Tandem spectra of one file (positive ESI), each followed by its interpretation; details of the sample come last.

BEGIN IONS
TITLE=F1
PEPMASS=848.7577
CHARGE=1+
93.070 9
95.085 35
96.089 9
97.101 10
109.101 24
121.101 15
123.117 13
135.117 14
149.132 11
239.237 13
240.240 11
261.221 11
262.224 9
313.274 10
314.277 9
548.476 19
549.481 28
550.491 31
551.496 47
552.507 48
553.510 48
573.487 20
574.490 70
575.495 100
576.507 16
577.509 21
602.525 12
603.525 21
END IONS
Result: Tentative composition C53H100NO6+. The selected precursor is its M+2 isotope peak. RT = 27.2 min

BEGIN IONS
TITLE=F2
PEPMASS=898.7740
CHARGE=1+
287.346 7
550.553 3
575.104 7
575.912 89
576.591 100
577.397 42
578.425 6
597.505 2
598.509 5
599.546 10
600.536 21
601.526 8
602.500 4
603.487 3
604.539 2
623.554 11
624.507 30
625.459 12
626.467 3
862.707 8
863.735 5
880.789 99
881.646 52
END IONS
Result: Tentative composition C57H102NO6+. The selected precursor is its M+2 isotope peak. RT = 27.0 min

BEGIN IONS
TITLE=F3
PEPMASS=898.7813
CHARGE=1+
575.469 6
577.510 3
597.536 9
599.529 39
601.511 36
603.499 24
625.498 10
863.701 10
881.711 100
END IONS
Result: Ion formula C57H104NO6+; adduct and structure open. A better scan would help confirm this. Much of the strong signal is not assigned to this ion. RT = 27.3 min

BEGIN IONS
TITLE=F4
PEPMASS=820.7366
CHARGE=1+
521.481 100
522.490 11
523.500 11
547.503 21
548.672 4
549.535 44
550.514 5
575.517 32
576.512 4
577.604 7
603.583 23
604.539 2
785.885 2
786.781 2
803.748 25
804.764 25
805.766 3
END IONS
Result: Tentative composition C51H98NO6+. RT = 26.9 min

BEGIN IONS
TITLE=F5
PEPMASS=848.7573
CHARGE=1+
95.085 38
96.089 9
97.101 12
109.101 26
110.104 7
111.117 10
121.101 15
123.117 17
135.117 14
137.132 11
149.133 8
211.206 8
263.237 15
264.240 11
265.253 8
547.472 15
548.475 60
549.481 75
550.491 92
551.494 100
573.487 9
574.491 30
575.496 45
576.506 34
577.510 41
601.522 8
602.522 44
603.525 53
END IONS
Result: Ion formula C53H100NO6+; adduct and structure open. The selected precursor is its M+2 isotope peak. RT = 27.0 min

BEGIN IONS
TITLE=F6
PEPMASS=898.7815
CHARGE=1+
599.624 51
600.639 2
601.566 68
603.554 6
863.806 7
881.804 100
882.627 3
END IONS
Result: Tentative composition C57H104NO6+. A better scan would help confirm this. RT = 27.1 min

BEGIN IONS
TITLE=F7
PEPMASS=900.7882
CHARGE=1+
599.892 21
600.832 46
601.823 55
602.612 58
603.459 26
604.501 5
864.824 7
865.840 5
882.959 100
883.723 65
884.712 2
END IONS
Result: Ion formula C57H104NO6+; adduct and structure open. The selected precursor is its M+2 isotope peak. RT = 27.1 min

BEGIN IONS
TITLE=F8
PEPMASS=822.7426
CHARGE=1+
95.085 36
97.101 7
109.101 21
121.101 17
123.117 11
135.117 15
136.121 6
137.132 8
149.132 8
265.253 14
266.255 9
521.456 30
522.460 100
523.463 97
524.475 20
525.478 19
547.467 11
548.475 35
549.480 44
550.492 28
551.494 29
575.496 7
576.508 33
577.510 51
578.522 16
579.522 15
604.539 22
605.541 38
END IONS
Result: Ion formula C51H98NO6+; adduct and structure open. The selected precursor is its M+2 isotope peak. RT = 27.0 min

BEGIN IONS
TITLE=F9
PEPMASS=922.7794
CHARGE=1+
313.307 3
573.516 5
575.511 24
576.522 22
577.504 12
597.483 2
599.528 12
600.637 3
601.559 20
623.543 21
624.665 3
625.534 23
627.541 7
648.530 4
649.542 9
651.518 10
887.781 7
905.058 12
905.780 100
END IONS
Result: Tentative composition C59H104NO6+. A better scan would help confirm this. (p = 0.72). RT = 26.9 min.
Peak assignments: 577.504: C36H67NO4+• | 599.528: C39H69NO3+• | 601.559: C43H71N+• | 905.780: C59H103NO5+•

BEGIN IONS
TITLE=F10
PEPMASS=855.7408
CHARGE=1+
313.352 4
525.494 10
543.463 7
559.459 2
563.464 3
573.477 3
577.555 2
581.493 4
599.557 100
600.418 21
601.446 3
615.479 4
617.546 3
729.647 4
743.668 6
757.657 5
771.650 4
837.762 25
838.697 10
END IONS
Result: Tentative composition C55H99O6+. RT = 27.2 min

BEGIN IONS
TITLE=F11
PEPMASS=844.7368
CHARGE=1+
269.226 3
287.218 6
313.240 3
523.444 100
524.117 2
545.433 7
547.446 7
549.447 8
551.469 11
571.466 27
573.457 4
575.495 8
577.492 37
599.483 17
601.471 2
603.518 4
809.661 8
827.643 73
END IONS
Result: Tentative composition C53H98NO6+. Much of the strong signal is not assigned to this ion. RT = 26.9 min

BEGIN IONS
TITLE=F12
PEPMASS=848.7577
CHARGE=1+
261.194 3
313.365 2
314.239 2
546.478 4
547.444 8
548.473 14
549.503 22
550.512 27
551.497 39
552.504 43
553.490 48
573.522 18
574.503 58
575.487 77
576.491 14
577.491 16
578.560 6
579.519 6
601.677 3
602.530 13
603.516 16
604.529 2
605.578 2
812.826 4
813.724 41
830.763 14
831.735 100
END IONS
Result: Tentative composition C53H100NO6+. The selected precursor is its M+2 isotope peak. RT = 27.2 min

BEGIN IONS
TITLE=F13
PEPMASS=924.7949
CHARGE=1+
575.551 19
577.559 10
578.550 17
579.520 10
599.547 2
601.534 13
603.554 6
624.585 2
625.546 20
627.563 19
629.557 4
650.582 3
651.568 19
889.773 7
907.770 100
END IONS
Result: Tentative composition C59H106NO6+. RT = 27.3 min.
Peak assignments: 578.550: C37H72NO3+ | 603.554: C36H75O6+ | 651.568: C44H75O3+ | 907.770: C59H103O6+

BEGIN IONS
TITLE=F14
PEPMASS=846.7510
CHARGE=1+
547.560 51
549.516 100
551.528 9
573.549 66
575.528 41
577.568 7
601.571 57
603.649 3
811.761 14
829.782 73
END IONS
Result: Ion formula C53H100NO6+; adduct and structure open. A better scan would help confirm this. RT = 27.1 min

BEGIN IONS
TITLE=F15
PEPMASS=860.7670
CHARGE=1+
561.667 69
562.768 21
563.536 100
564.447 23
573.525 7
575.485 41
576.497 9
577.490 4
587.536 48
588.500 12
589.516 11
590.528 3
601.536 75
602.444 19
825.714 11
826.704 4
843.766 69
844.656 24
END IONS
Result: Ion formula C54H102NO6+; adduct and structure open. RT = 27.3 min

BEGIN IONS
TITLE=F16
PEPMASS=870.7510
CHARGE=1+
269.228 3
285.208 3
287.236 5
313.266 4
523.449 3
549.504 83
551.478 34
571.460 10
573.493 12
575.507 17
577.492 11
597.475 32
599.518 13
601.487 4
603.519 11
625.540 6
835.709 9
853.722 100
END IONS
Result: Ion formula C55H100NO6+; adduct and structure open. RT = 27.0 min

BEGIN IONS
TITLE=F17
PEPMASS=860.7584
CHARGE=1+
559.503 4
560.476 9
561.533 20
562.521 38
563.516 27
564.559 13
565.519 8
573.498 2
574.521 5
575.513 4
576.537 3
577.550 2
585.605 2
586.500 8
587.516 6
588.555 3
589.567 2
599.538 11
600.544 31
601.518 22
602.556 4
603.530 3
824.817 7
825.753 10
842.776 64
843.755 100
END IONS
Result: Tentative composition C54H100NO6+. The selected precursor is its M+2 isotope peak. RT = 26.9 min

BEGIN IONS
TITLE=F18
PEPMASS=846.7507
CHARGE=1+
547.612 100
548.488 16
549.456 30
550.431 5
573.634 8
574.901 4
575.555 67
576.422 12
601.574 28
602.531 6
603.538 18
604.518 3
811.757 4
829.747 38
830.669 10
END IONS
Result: Tentative composition C53H100NO6+. RT = 27.0 min

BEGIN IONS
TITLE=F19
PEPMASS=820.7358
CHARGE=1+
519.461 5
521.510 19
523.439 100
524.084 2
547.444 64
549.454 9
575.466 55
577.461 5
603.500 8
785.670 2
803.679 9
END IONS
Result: Ion formula C51H98NO6+; adduct and structure open. A better scan would help confirm this. RT = 27.1 min

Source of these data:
Organism or sample type: Homo sapiens
Preparation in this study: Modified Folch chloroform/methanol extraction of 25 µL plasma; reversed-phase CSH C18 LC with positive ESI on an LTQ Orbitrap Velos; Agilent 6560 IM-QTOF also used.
This injection: extract: modified Folch chloroform/methanol; method: LC-MS positive mode, Orbitrap Velos, CSH column; material: plasma
Dataset: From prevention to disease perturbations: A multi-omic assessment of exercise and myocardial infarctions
